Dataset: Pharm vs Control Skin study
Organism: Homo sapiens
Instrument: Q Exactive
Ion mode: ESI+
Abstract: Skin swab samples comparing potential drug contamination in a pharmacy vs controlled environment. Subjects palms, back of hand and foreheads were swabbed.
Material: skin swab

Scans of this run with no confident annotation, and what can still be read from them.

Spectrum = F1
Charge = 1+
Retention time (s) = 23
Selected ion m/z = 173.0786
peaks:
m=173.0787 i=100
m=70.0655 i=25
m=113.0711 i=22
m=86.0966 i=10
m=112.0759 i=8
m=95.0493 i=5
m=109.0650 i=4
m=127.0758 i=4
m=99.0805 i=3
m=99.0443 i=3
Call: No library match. No confident formula. Small ions: 113.0711 C5H9N2O+, 99.0443 C5H7O2+, 70.0655 C4H8N+. Possible markers: 70.0655 (proline immonium).

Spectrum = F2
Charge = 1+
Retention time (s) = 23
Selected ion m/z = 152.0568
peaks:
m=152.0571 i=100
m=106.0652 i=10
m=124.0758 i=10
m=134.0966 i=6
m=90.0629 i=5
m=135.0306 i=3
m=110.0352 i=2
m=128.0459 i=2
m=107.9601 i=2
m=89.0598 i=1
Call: The ion is C5H6N5O+.

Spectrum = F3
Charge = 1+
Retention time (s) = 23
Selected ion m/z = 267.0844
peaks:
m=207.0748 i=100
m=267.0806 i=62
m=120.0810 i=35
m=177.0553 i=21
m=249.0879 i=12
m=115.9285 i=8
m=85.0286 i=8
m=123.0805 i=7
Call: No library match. No confident formula. Small ions: 120.0810 C8H10N+, 85.0286 C4H5O2+. Possible markers: 120.0810 (phenylalanine immonium).

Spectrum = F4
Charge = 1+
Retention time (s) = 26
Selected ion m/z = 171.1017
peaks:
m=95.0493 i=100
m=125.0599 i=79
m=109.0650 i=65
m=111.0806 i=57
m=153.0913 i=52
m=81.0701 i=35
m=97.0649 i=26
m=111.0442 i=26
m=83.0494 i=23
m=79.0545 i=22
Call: Likely formula C9H14O3 ([M+H]+, ion C9H15O3+).
Peak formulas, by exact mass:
79.0545 C6H7+ (C3H8O3 lost)
81.0701 C6H9+ (C3H6O3 lost)
83.0494 C5H7O+ (C4H8O2 lost)
95.0493 C6H7O+ (C3H8O2 lost)
97.0649 C6H9O+ (C3H6O2 lost)
109.0650 C7H9O+ (C2H6O2 lost)
111.0442 C6H7O2+ (C3H8O lost)
111.0806 C7H11O+ (C2H4O2 lost)
125.0599 C7H9O2+ (C2H6O lost)
153.0913 C9H13O2+ (H2O lost)

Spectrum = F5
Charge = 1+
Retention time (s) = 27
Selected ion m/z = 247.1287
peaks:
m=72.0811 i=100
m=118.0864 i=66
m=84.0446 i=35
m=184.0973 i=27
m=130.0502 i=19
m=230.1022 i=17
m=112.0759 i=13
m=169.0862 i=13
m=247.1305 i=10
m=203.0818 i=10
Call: Tentatively gamma-glutamylvaline, CC(C)C(NC(=O)CCC(N)C(=O)O)C(=O)O (C10H18N2O5, [M+H]+). Class: Carboxylic acids and derivatives.
Peak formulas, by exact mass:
72.0811 C4H10N+ (C6H9NO5 lost)
84.0446 C4H6NO+ (C6H13NO4 lost)
112.0759 C6H10NO+ (C4H9NO4 lost)
118.0864 C5H12NO2+ (C5H7NO3 lost)
130.0502 C5H8NO3+ (C5H11NO2 lost)
169.0862 C9H13O3+ (CH6N2O2 lost)
184.0973 C9H14NO3+ (CH5NO2 lost)
230.1022 C10H16NO5+ (NH3 lost)
247.1305 precursor
Ranked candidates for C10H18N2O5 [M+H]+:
gamma-glutamylvaline, CC(C)C(NC(=O)CCC(N)C(=O)O)C(=O)O (0.70)
2-amino-5-[[(1S)-1-carboxybutyl]amino]-5-oxopentanoic acid, CCCC(NC(=O)CCC(N)C(=O)O)C(=O)O (0.04)
other (0.26)

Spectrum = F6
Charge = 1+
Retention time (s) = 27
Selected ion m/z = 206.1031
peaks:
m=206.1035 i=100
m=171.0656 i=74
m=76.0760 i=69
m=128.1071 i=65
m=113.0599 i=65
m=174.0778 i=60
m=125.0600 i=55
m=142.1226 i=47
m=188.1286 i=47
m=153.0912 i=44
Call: Tentative composition C8H16NO5+. This scan alone may not settle the call.
Peak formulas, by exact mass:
76.0760 C3H10NO+ (C5H6O4 lost)
113.0599 C6H9O2+ (C2H7NO3 lost)
125.0600 C7H9O2+ (CH7NO3 lost)
128.1071 C7H14NO+ (CH2O4 lost)
171.0656 C8H11O4+ (H2O + NH3 lost)
206.1035 precursor

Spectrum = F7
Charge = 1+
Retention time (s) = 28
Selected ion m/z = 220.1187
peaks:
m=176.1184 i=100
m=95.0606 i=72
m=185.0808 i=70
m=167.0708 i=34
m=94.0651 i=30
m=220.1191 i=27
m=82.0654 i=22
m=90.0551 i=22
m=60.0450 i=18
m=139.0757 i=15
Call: Tentative composition C9H18NO5+. This scan alone may not settle the call.
Peak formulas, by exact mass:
139.0757 C8H11O2+ (CH7NO3 lost)
167.0708 C9H11O3+ (2 H2O + NH3 lost)
185.0808 C9H13O4+ (H2O + NH3 lost)
220.1191 precursor

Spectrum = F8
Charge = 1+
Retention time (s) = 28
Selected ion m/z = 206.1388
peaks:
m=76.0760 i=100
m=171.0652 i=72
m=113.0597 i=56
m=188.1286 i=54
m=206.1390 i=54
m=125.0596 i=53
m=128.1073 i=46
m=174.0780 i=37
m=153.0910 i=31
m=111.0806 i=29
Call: Likely Dexpanthenol, CC(C)(CO)C(O)C(=O)NCCCO or a close isomer (C9H19NO4, [M+H]+).
Peak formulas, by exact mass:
76.0760 C3H10NO+ (C6H10O3 lost)
111.0806 C7H11O+ (C2H9NO3 lost)
113.0597 C6H9O2+ (C3H11NO2 lost)
125.0596 C7H9O2+ (C2H11NO2 lost)
128.1073 C7H14NO+ (C2H6O3 lost)
153.0910 C9H13O2+ (2 H2O + NH3 lost)
188.1286 C9H18NO3+ (H2O lost)
206.1390 precursor
Ranked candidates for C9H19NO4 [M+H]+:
Dexpanthenol, CC(C)(CO)C(O)C(=O)NCCCO (0.35)
CC(C)(CO)C(O)C(=O)OCCCN (in silico) (0.03)
other (0.62)

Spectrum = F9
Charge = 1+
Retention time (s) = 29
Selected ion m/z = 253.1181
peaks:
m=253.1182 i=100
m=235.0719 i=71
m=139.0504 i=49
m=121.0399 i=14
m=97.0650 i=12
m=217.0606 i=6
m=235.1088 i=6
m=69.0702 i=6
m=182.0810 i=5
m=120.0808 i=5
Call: Likely formula C12H16N2O4 ([M+H]+, ion C12H17N2O4+).
Peak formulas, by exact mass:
69.0702 C5H9+ (C7H8N2O4 lost)
97.0650 C6H9O+ (C6H8N2O3 lost)
120.0808 C8H10N+ (C4H7NO4 lost)
121.0399 C6H5N2O+ (C6H12O3 lost)
139.0504 C6H7N2O2+ (C6H10O2 lost)
182.0810 C9H12NO3+ (C3H5NO lost)
235.1088 C12H15N2O3+ (H2O lost)
253.1182 precursor

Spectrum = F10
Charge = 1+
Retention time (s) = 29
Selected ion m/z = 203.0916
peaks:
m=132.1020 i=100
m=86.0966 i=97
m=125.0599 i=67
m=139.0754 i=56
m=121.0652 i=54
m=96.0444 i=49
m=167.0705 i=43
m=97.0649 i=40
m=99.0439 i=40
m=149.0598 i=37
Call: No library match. No confident formula. Mass differences fit 2 H2O to 167.0705, 3 H2O to 149.0598, CH2O2 + H2O to 139.0754. Small ions: 125.0599 C7H9O2+, 99.0439 C5H7O2+, 97.0649 C6H9O+, 96.0444 C5H6NO+.

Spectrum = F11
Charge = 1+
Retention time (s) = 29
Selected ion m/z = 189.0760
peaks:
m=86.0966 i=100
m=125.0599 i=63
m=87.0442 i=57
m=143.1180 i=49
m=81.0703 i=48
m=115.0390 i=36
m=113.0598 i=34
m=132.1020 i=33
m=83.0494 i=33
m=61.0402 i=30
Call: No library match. No confident formula. Mass differences fit CH2O2 + H2O to 125.0599. Small ions: 125.0599 C7H9O2+, 115.0390 C5H7O3+, 113.0598 C6H9O2+, 87.0442 C4H7O2+, 83.0494 C5H7O+, 81.0703 C6H9+.

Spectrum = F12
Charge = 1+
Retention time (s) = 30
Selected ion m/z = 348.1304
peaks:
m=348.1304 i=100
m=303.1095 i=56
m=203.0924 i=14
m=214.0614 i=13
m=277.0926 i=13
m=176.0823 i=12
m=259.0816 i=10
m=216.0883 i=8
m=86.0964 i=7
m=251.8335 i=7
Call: Tentative composition C15H18N5O5+.
Peak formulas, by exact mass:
86.0964 C5H12N+
176.0823 C9H10N3O+ (C6H8N2O4 lost)
214.0614 C11H8N3O2+ (C4H10N2O3 lost)
216.0883 C10H10N5O+ (C5H8O4 lost)
277.0926 C12H13N4O4+ (C3H5NO lost)
303.1095 C14H15N4O4+ (CH3NO lost)
348.1304 precursor

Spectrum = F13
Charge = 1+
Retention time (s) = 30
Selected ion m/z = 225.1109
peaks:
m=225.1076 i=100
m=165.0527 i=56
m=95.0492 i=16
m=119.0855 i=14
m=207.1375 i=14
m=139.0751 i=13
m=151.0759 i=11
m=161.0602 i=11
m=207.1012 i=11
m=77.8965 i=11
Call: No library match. No confident formula. Mass differences fit H2O to 207.1012. Small ions: 151.0759 C9H11O2+, 119.0855 C9H11+, 95.0492 C6H7O+.

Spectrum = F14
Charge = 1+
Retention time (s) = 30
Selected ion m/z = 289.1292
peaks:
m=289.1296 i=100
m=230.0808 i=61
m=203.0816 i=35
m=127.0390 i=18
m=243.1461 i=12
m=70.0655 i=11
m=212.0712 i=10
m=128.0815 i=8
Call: Likely formula C14H16N4O3 ([M+H]+, ion C14H17N4O3+). This scan alone may not settle the call.
Peak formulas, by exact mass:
70.0655 C4H8N+
127.0390 C6H7O3+ (C8H10N4 lost)
128.0815 C5H10N3O+ (C9H7NO2 lost)
203.0816 C11H11N2O2+ (C3H6N2O lost)
212.0712 C13H10NO2+ (CH7N3O lost)
230.0808 C13H12NO3+ (CH5N3 lost)
289.1296 precursor

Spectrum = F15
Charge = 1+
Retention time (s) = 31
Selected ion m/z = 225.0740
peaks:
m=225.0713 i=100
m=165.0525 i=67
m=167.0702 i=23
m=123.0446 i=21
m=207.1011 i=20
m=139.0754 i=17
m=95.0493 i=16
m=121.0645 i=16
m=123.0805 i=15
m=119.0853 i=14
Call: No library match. Tentative formulas, best first: C9H14NaO5+, score 0.22. Mass differences fit C2H4O2 to 165.0525. Small ions: 121.0645 C8H9O+, 119.0853 C9H11+, 95.0493 C6H7O+.

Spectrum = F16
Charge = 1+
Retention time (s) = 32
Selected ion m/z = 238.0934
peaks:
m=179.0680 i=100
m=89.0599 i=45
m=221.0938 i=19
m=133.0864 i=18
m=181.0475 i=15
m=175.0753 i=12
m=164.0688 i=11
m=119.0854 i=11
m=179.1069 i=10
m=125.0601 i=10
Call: The ion is C9H12N5O3+. This scan alone may not settle the call.

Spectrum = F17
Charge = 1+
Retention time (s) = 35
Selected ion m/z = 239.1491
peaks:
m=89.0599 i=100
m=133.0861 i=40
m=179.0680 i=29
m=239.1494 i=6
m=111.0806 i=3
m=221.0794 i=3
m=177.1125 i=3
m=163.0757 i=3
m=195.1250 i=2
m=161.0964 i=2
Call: [M+H]+ of C10H22O6, probably pentaethylene glycol, OCCOCCOCCOCCOCCO. Class: Organooxygen compounds.
Peak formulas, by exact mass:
89.0599 C4H9O2+ from *CCOCCO
133.0861 C6H13O3+ from *CCOCCOCCO
239.1494 precursor
Ranked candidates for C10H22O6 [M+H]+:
pentaethylene glycol, OCCOCCOCCOCCOCCO (0.87)
other (0.13)

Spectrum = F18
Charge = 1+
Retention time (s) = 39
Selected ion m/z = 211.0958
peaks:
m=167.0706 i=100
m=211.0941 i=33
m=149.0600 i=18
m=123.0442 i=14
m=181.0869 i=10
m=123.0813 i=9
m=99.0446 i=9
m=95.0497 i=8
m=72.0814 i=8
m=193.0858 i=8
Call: Tentative composition C11H15O4+. Possibly formed in the source.
Peak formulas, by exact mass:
95.0497 C6H7O+ (C5H8O3 lost)
99.0446 C5H7O2+ (C6H8O2 lost)
123.0442 C7H7O2+ (C4H8O2 lost)
149.0600 C9H9O2+ (C2H6O2 lost)
167.0706 C9H11O3+ (C2H4O lost)
181.0869 C10H13O3+ (CH2O lost)
193.0858 C11H13O3+ (H2O lost)

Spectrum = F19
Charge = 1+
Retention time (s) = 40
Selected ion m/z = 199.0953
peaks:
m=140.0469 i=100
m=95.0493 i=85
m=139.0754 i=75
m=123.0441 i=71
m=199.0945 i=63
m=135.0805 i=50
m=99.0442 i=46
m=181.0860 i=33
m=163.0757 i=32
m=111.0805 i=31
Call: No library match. No confident formula. Mass differences fit H2O to 181.0860. Small ions: 139.0754 C8H11O2+, 135.0805 C9H11O+, 123.0441 C7H7O2+, 111.0805 C7H11O+, 99.0442 C5H7O2+, 95.0493 C6H7O+.

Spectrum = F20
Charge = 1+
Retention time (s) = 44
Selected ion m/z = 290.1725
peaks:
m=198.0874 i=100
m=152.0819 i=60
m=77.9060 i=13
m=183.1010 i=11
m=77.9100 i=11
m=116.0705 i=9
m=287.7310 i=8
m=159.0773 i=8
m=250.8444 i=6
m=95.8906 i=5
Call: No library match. No confident formula. Small ions: 116.0705 C5H10NO2+.

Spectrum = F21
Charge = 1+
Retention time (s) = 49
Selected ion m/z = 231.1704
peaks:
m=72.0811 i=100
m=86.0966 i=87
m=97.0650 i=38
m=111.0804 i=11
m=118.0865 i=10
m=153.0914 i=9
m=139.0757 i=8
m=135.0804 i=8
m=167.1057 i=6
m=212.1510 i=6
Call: Tentatively ValylIsoleucine, CCC(C)C(NC(=O)C(N)C(C)C)C(=O)O or a related isomer (C11H22N2O3, [M+H]+). Class: Carboxylic acids and derivatives.
Peak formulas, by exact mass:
72.0811 C4H10N+ (C7H13NO3 lost)
86.0966 C5H12N+ (C6H11NO3 lost)
97.0650 C6H9O+ (C5H14N2O2 lost)
111.0804 C7H11O+ (C4H12N2O2 lost)
118.0865 C5H12NO2+ (C6H11NO lost)
135.0804 C9H11O+ (C2H12N2O2 lost)
139.0757 C8H11O2+ (C3H12N2O lost)
153.0914 C9H13O2+ (C2H10N2O lost)

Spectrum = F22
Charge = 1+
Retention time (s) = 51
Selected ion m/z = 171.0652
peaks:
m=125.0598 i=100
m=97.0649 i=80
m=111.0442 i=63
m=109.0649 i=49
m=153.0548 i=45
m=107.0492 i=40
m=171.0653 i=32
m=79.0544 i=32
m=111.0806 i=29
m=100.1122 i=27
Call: Likely formula C8H10O4 ([M+H]+, ion C8H11O4+).
Peak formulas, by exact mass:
79.0544 C6H7+ (C2H4O4 lost)
97.0649 C6H9O+ (C2H2O3 lost)
107.0492 C7H7O+ (CH2O2 + H2O lost)
109.0649 C7H9O+ (CH2O3 lost)
111.0442 C6H7O2+ (C2H4O2 lost)
125.0598 C7H9O2+ (CH2O2 lost)
153.0548 C8H9O3+ (H2O lost)
171.0653 precursor
Ranked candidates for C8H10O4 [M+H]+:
3,4-dihydroxyphenylglycol, OCC(O)c1ccc(O)c(O)c1 (0.07)
1,6-dihydroxy-2-methylcyclohexa-2,4-dienecarboxylic acid, CC1=CC=CC(O)C1(O)C(=O)O (0.03)
other (0.90)

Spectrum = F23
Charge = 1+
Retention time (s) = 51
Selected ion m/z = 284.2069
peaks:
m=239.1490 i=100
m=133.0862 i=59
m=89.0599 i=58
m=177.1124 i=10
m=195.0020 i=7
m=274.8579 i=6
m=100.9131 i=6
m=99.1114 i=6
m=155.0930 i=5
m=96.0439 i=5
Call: Tentatively 3,6,9,12,15-Pentaoxaheptadecan-1-ol, CCOCCOCCOCCOCCOCCO (C12H26O6, [M+NH4]+). Class: Organooxygen compounds.
Peak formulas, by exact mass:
89.0599 C4H9O2+ (C8H21NO4 lost)
133.0862 C6H13O3+ (C6H17NO3 lost)
239.1490 C10H23O6+ (C2H7N lost)
Ranked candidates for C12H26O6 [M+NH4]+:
3,6,9,12,15-Pentaoxaheptadecan-1-ol, CCOCCOCCOCCOCCOCCO (0.53)
other (0.47)

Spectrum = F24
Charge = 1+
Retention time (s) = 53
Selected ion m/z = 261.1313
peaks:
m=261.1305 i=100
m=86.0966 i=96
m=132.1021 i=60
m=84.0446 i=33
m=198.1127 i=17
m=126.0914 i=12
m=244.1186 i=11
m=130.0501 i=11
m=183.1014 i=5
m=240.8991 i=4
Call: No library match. No confident formula. Small ions: 132.1021 C6H14NO2+, 126.0914 C7H12NO+, 86.0966 C5H12N+, 84.0446 C4H6NO+. Possible markers: 86.0966 (leucine or isoleucine immonium), 84.0446 (glutamate or glutamine fragment).

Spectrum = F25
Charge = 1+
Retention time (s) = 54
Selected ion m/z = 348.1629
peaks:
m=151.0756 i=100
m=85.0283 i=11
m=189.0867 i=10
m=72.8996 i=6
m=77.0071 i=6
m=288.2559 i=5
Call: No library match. Tentative formulas, best first: C19H26NO3S+, score 0.36. Small ions: 151.0756 C9H11O2+, 85.0283 C4H5O2+.

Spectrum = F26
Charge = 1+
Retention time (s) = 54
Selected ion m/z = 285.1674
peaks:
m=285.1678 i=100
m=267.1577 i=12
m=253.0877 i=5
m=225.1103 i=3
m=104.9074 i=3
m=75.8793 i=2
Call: Tentative composition C13H26NaO5+.
Peak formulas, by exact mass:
225.1103 C10H18NaO4+ (C3H8O lost)
267.1577 C13H24NaO4+ (H2O lost)
285.1678 precursor

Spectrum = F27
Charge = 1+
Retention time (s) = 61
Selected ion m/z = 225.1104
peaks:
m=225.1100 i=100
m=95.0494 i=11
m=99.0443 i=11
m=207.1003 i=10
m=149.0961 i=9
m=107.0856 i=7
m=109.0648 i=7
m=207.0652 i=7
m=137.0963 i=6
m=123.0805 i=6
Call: Tentative composition C10H18NaO4+. This spectrum alone may not be enough to confirm it.
Peak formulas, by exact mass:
95.0494 C6H7O+ (C4H11NaO3 lost)
99.0443 C5H7O2+ (C5H11NaO2 lost)
107.0856 C8H11+ (C2H7NaO4 lost)
109.0648 C7H9O+ (C3H9NaO3 lost)
137.0963 C9H13O+ (CH5NaO3 lost)
149.0961 C10H13O+ (H5NaO3 lost)
207.1003 C10H16NaO3+ (H2O lost)
225.1100 precursor

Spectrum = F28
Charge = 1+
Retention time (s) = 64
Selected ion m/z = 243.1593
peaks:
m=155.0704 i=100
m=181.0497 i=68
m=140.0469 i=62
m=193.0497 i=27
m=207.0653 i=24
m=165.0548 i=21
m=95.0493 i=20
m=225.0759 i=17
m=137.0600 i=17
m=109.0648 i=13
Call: Tentative composition C13H23O4+.
Peak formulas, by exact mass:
95.0493 C6H7O+ (C7H16O3 lost)
109.0648 C7H9O+ (C6H14O3 lost)
140.0469 C7H8O3+•
155.0704 C8H11O3+ (C5H12O lost)

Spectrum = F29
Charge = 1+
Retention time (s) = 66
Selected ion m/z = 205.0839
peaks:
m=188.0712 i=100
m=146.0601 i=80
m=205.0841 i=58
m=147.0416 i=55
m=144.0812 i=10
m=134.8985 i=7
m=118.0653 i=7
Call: The ion is C10H14NaO3+. This ion alone may not settle the call. Some main peaks are unassigned, so the spectrum may be mixed.

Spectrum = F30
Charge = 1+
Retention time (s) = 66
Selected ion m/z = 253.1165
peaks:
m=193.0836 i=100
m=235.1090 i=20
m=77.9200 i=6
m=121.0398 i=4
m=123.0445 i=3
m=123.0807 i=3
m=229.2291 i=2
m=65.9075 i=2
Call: Tentative composition C10H18N2NaO4+. This scan alone may not settle the call.
Peak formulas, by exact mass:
193.0836 C9H14NaO3+ (CH4N2O lost)
